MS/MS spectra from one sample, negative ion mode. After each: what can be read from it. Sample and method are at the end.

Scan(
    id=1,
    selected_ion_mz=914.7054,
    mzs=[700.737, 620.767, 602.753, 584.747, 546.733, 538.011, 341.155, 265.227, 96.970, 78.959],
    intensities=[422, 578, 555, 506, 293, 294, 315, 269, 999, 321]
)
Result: Tentative composition C55H97NO7P-. Some main peaks are unassigned, so the spectrum may be mixed.

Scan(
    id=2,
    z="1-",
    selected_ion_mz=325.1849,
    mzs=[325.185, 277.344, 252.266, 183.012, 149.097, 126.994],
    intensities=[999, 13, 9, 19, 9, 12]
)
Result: Tentative composition C18H29O3S-.

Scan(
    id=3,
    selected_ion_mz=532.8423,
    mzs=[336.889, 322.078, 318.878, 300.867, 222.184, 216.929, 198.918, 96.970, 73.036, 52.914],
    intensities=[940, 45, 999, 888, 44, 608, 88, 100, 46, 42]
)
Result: Reads as inorganic or metal-containing ion. Estimated probability 0.80.

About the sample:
Sample origin: Homo sapiens
Instrument: Thermo Q Exactive Orbitrap
Method: negative polarity, reversed-phase C18
Material: LNCaP AI cells
Strain: LNCaP AI
Extract: butanol-methanol (1:1)
This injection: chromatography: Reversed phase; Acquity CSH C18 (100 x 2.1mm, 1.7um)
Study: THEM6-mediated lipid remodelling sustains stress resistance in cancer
